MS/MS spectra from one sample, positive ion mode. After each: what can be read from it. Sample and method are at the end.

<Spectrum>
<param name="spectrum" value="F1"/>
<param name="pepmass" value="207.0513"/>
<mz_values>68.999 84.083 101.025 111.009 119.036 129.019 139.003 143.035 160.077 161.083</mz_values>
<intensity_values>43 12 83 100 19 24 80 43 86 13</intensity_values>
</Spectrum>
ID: Losses from the precursor: CH2O2 + H2O to 143.035. Observed at 0.5 min.

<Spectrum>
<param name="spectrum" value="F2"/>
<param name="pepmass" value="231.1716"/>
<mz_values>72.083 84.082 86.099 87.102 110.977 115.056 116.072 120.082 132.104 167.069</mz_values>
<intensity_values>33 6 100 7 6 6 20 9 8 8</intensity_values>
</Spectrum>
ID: Tentatively H-Ile-Val-OH, CCC(C)C(N)C(=O)NC(C(=O)O)C(C)C or a related isomer (C11H22N2O3, [M+H]+). Class: Carboxylic acids and derivatives. Observed at 0.9 min.
Fragment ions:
132.104 C6H14NO2+ loss of C5H9NO
120.082 C8H10N+ loss of C3H13NO3
116.072 C5H10NO2+ loss of C6H13NO
115.056 C9H7+ loss of C2H16N2O3
86.099 C5H12N+ loss of C6H11NO3
84.082 C5H10N+ loss of C6H13NO3
Ranked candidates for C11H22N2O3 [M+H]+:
H-Ile-Val-OH, CCC(C)C(N)C(=O)NC(C(=O)O)C(C)C, p=11%
Leucylvaline, CC(C)CC(N)C(=O)NC(C(=O)O)C(C)C, p=9%
not listed, p=80%

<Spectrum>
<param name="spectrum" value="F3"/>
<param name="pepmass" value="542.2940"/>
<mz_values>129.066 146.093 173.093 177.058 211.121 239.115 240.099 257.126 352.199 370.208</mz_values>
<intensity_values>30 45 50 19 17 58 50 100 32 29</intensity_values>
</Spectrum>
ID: No confident match or formula. Observed at 1.6 min.

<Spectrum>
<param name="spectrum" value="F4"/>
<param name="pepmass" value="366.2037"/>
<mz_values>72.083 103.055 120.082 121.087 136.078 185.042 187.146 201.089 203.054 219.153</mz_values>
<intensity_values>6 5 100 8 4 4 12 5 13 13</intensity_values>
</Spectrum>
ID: Tentatively Thr-Phe-Val, CC(C)C(NC(=O)C(Cc1ccccc1)NC(=O)C(N)C(C)O)C(=O)O or a related isomer (C18H27N3O5, [M+H]+). Observed at 2.2 min.
Fragment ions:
219.153 C13H19N2O+ loss of C5H9NO4
201.089 C8H13N2O4+ loss of C10H15NO
187.146 C9H19N2O2+ loss of C9H9NO3
136.078 C8H10NO+
120.082 C8H10N+
103.055 C8H7+
72.083 C4H10N+

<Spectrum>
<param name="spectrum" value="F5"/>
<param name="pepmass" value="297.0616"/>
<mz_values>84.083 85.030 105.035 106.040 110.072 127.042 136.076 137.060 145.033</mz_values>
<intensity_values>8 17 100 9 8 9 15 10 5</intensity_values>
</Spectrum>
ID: By mass alone: 85.030 C4H5O2+, 84.083 C5H10N+. Observed at 1.6 min.

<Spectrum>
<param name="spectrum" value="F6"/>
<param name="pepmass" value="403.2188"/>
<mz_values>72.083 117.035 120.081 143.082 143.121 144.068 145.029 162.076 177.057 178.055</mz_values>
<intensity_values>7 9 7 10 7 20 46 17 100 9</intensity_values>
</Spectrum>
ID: By mass alone: 143.121 C7H15N2O+. Observed at 1.4 min.

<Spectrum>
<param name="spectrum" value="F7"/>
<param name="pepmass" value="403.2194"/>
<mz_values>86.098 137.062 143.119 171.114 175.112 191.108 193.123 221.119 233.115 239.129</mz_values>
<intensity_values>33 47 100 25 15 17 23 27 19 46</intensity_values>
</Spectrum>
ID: By mass alone: 86.098 C5H12N+. Often a marker: 86.098 (leucine or isoleucine immonium); isomers are possible. Observed at 2.2 min.

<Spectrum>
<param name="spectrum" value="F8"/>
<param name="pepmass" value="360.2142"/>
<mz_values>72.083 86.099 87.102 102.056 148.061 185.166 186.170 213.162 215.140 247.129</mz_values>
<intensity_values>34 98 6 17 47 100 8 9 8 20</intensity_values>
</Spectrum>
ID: Tentatively Ile-Val-Glu, CCC(C)C(N)C(=O)NC(C(=O)NC(CCC(=O)O)C(=O)O)C(C)C or a related isomer (C16H29N3O6, [M+H]+). Observed at 2.8 min.
Fragment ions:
247.129 C10H19N2O5+ loss of C6H11NO
215.140 C10H19N2O3+ loss of C6H11NO3
213.162 C11H21N2O2+ loss of C5H9NO4
185.166 C10H21N2O+ loss of C6H9NO5
148.061 C5H10NO4+
102.056 C4H8NO2+
86.099 C5H12N+
Ranked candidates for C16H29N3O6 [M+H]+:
Leu-Val-Glu, CC(C)CC(N)C(=O)NC(C(=O)NC(CCC(=O)O)C(=O)O)C(C)C, p=18%
Ile-Val-Glu, CCC(C)C(N)C(=O)NC(C(=O)NC(CCC(=O)O)C(=O)O)C(C)C, p=9%
Val-Leu-Glu, CC(C)CC(NC(=O)C(N)C(C)C)C(=O)NC(CCC(=O)O)C(=O)O, p=4%
not listed, p=69%

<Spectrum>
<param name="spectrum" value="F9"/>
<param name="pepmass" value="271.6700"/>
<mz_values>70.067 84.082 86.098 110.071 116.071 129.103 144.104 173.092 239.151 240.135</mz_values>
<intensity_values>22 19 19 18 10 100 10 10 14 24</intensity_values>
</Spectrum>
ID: Unassigned. Observed at 0.7 min.

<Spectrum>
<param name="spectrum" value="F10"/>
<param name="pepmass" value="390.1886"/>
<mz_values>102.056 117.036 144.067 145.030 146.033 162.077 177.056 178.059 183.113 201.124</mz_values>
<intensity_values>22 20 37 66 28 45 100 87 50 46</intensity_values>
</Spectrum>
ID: By mass alone: 102.056 C4H8NO2+. Observed at 1.0 min.

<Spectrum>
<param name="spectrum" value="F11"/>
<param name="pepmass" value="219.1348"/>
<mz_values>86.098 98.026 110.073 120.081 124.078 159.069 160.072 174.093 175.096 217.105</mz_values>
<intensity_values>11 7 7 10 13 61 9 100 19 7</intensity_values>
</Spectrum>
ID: The ion is C9H19N2O4+. This scan alone may not settle the call. Some main peaks are unassigned, so the spectrum may be mixed. Observed at 0.6 min.

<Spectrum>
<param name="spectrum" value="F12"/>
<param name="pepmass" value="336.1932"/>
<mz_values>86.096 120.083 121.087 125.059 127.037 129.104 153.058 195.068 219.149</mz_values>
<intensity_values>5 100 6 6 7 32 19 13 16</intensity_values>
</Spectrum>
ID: Tentatively Phe-Ile-Gly, CCC(C)C(NC(=O)C(N)Cc1ccccc1)C(=O)NCC(=O)O or a related isomer (C17H25N3O4, [M+H]+). Observed at 2.3 min.
Fragment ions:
219.149 C13H19N2O+ loss of C4H7NO3
195.068 C10H11O4+ loss of C7H15N3
129.104 C6H13N2O+
120.083 C8H10N+
86.096 C5H12N+
Ranked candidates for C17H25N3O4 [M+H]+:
Phe-Leu-Gly, CC(C)CC(NC(=O)C(N)Cc1ccccc1)C(=O)NCC(=O)O, p=11%
Phe-Ile-Gly, CCC(C)C(NC(=O)C(N)Cc1ccccc1)C(=O)NCC(=O)O, p=10%
not listed, p=79%

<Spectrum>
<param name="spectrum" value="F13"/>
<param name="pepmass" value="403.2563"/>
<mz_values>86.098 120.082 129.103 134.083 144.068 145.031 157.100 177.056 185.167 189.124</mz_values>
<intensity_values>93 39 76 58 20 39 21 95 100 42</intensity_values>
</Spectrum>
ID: By mass alone: 86.098 C5H12N+. Often a marker: 86.098 (leucine or isoleucine immonium); isomers are possible. Observed at 3.4 min.

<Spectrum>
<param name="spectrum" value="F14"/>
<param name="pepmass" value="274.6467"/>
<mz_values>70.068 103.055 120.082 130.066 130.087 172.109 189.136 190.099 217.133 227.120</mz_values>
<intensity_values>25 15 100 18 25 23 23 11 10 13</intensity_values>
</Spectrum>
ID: No confident match or formula. Observed at 3.1 min.

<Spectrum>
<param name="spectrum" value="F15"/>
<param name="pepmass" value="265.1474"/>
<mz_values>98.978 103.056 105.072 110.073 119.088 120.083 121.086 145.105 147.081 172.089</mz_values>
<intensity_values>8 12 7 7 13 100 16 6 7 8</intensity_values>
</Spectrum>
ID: Losses from the precursor: C6H10O4 to 119.088. Observed at 1.6 min.

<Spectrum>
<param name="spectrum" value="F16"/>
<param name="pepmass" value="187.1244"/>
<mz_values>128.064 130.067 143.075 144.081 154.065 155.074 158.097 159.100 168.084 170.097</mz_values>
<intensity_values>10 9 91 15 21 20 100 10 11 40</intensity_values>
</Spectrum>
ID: Tentatively Tetrahydroharman, CC1NCCc2c1[nH]c1ccccc21 (C12H14N2, [M+H]+). Observed at 3.0 min.
Fragment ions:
170.097 C12H12N+ loss of NH3
158.097 C11H12N+ loss of CH3N
130.067 C9H8N+ loss of C3H7N
Ranked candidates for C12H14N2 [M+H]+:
Tetrahydroharman, CC1NCCc2c1[nH]c1ccccc21, p=63%
1-methyl-2,3,4,5-tetrahydro-1H-pyrido[4,3-b]indole, CC1NCCc2[nH]c3ccccc3c21, p=6%
not listed, p=31%

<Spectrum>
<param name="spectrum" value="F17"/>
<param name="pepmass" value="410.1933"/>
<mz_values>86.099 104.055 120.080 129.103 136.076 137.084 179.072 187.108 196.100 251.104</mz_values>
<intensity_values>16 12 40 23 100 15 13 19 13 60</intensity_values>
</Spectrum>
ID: Ion formula probably C19H28N3O7+. Observed at 3.3 min.
Fragment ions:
251.104 C12H15N2O4+ loss of C7H13NO3
196.100 C10H14NO3+
187.108 C8H15N2O3+
179.072 C10H11O3+
136.076 C8H10NO+
129.103 C6H13N2O+
Ranked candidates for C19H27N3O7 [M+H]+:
Asp-Tyr-Ile, CCC(C)C(NC(=O)C(Cc1ccc(O)cc1)NC(=O)C(N)CC(=O)O)C(=O)O, p=21%
Tyr-Asp-Ile, CCC(C)C(NC(=O)C(CC(=O)O)NC(=O)C(N)Cc1ccc(O)cc1)C(=O)O, p=10%
Tyr-Asp-Leu, CC(C)CC(NC(=O)C(CC(=O)O)NC(=O)C(N)Cc1ccc(O)cc1)C(=O)O, p=10%
Asp-Tyr-Leu, CC(C)CC(NC(=O)C(Cc1ccc(O)cc1)NC(=O)C(N)CC(=O)O)C(=O)O, p=5%
not listed, p=54%

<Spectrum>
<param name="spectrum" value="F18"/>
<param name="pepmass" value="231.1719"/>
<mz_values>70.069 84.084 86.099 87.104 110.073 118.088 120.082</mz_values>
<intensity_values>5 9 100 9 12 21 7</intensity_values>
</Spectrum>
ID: Tentatively H-Ile-Val-OH, CCC(C)C(N)C(=O)NC(C(=O)O)C(C)C or a related isomer (C11H22N2O3, [M+H]+). Class: Carboxylic acids and derivatives. Observed at 3.1 min.
Fragment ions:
120.082 C8H10N+ loss of C3H13NO3
118.088 C5H12NO2+ loss of C6H11NO
86.099 C5H12N+ loss of C6H11NO3
Ranked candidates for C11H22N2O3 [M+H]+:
H-Ile-Val-OH, CCC(C)C(N)C(=O)NC(C(=O)O)C(C)C, p=49%
Leucylvaline, CC(C)CC(N)C(=O)NC(C(=O)O)C(C)C, p=6%
not listed, p=45%

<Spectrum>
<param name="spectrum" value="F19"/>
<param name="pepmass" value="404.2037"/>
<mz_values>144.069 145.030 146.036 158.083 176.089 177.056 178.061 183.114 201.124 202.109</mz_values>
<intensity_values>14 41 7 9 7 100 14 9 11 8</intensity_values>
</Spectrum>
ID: Losses from the precursor: C8H13NO5 to 201.124. Observed at 2.6 min.

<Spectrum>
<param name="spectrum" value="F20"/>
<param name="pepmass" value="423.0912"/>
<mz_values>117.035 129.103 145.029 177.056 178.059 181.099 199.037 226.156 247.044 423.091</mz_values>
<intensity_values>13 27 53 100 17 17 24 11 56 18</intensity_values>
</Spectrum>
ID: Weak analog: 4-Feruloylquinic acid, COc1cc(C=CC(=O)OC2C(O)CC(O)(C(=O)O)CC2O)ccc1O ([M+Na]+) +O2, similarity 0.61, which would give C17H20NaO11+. Observed at 3.0 min.

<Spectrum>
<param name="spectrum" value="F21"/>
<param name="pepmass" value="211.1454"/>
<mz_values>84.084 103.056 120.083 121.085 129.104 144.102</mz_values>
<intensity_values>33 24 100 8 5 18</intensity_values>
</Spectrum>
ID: Ion formula probably C11H19N2O2+. Another ion of the same compound would help confirm this. Observed at 3.1 min.
Fragment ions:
144.102 C7H14NO2+ loss of C4H5N
129.104 C6H13N2O+ loss of C5H6O
120.083 C8H10N+ loss of C3H9NO2
103.056 C8H7+ loss of C3H12N2O2

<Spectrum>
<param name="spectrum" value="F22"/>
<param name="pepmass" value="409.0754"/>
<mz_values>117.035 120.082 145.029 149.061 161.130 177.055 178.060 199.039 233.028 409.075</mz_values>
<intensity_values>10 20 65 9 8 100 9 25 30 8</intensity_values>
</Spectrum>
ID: By mass alone: 120.082 C8H10N+. Often a marker: 120.082 (phenylalanine immonium); isomers are possible. Ranked ion formulas (unconfirmed): C14H21N2O8S2+, score 0.10. Observed at 1.6 min.

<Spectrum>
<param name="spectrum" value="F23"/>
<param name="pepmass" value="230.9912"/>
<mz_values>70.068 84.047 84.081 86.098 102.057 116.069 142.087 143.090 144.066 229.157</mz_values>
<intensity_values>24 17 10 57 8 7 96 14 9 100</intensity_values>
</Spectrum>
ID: Not annotated. Observed at 0.3 min.

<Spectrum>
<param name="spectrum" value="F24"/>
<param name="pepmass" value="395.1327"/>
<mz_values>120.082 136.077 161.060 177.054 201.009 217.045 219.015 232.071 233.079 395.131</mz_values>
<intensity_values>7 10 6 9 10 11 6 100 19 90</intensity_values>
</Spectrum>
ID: [M+Na]+ of C17H24O9; probably Syringin, COc1cc(C=CCO)cc(OC)c1OC1OC(CO)C(O)C(O)C1O or a near isomer. Observed at 2.7 min.
Fragment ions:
395.131 precursor
233.079 C11H14NaO4+ loss of C6H10O5
219.015 C7H7O8+ loss of C10H17NaO
177.054 C8H10NaO3+
Ranked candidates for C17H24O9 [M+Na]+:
Syringin, COc1cc(C=CCO)cc(OC)c1OC1OC(CO)C(O)C(O)C1O, p=85%
not listed, p=15%

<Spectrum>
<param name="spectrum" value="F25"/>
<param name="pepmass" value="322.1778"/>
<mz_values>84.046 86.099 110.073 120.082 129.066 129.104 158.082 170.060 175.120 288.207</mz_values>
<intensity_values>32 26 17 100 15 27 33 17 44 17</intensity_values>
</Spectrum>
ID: By mass alone: 84.046 C4H6NO+. Often a marker: 84.046 (glutamate or glutamine fragment); isomers are possible. Observed at 3.3 min.

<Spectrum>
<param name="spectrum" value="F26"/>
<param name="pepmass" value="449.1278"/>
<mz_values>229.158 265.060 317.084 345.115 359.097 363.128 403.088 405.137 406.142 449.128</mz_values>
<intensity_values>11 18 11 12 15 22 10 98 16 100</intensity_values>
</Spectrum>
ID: Losses from the precursor: CO2 to 405.137, C2H6O to 403.088, C3H2O3 to 363.128, C5H8O4 to 317.084. Observed at 0.9 min.

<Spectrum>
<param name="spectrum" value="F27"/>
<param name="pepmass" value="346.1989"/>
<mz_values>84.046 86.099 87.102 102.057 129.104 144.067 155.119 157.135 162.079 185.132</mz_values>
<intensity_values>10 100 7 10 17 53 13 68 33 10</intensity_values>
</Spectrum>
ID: Ion C15H28N3O6+, likely [M+H]+ of C15H27N3O6; structure open. Class: Carboxylic acids and derivatives. This scan alone may not settle the call. Observed at 2.1 min.
Fragment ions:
157.135 C8H17N2O+ loss of C7H11NO5
155.119 C8H15N2O+ loss of C7H13NO5
144.067 C6H10NO3+
129.104 C6H13N2O+
102.057 C4H8NO2+
84.046 C4H6NO+

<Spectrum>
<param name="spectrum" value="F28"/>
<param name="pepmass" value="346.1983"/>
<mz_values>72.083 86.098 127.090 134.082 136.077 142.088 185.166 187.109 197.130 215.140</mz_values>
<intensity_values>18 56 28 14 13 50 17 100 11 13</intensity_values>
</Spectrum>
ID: Ion C15H28N3O6+, likely [M+H]+ of C15H27N3O6; structure open. Observed at 2.9 min.
Fragment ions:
215.140 C10H19N2O3+ loss of C5H9NO3
197.130 C10H17N2O2+ loss of C5H11NO4
187.109 C8H15N2O3+ loss of C7H13NO3
185.166 C10H21N2O+ loss of C5H7NO5
142.088 C7H12NO2+
136.077 C8H10NO+
134.082 C5H12NO3+
86.098 C5H12N+

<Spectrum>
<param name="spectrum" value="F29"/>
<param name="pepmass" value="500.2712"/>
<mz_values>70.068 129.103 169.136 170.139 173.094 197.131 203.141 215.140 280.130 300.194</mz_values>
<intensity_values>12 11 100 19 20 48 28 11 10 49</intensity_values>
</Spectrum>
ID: Ion C22H38N5O8+, likely [M+H]+ of C22H37N5O8; structure open. Observed at 2.9 min.
Fragment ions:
300.194 C14H26N3O4+
215.140 C10H19N2O3+
203.141 C9H19N2O3+
197.131 C10H17N2O2+
173.094 C7H13N2O3+
169.136 C9H17N2O+
129.103 C6H13N2O+

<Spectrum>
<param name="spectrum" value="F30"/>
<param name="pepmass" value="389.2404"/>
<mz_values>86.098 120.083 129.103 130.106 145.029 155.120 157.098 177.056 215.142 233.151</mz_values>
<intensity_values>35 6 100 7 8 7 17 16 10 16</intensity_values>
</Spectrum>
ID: Ion C17H33N4O6+, likely [M+H]+ of C17H32N4O6; structure open. Class: Polypeptides. Observed at 2.1 min.
Fragment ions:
233.151 C10H21N2O4+ loss of C7H12N2O2
215.142 C10H19N2O3+ loss of C7H14N2O3
177.056 C10H9O3+
157.098 C7H13N2O2+
155.120 C8H15N2O+
145.029 C9H5O2+
129.103 C6H13N2O+
120.083 C8H10N+
86.098 C5H12N+

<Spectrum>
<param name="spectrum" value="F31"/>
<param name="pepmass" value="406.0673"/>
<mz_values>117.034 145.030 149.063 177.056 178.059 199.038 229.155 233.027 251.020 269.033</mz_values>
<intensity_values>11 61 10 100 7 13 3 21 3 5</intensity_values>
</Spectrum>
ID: Ranked ion formulas (unconfirmed): C15H15F3N3O5S+, score 0.08. Observed at 1.8 min.

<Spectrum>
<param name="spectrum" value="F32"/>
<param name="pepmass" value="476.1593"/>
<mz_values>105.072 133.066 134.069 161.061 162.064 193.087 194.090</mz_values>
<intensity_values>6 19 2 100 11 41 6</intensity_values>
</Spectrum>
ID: Ion formula probably C20H30NO10S+. Observed at 1.9 min.
Fragment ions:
193.087 C11H13O3+
161.061 C10H9O2+
133.066 C9H9O+
105.072 C8H9+

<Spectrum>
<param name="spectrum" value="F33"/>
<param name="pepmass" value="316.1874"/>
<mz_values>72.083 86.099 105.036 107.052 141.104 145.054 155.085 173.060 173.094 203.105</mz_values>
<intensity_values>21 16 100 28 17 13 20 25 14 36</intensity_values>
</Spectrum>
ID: By mass alone: 86.099 C5H12N+. Often a marker: 86.099 (leucine or isoleucine immonium); isomers are possible. Ranked ion formulas (unconfirmed): C14H26N3O5+, score 0.15. Observed at 0.8 min.

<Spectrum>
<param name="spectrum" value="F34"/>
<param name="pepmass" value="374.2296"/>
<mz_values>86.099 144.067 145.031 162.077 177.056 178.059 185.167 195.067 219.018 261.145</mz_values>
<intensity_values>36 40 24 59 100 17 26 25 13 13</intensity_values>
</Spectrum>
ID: Ion formula probably C17H32N3O6+. Observed at 3.0 min.
Fragment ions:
261.145 C11H21N2O5+ loss of C6H11NO
195.067 C10H11O4+ loss of C7H21N3O2
185.167 C10H21N2O+ loss of C7H11NO5
177.056 C10H9O3+ loss of C7H23N3O3
162.077 C6H12NO4+
145.031 C9H5O2+
144.067 C6H10NO3+

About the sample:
Source given for the study: food metagenome
Instrument: maXis
Material: flesh of satsuma mandarin, conventionally grown, whole foods la jolla.
Method: dilution 1x
Dataset: GFOP - subsets - Qemistree
Accession: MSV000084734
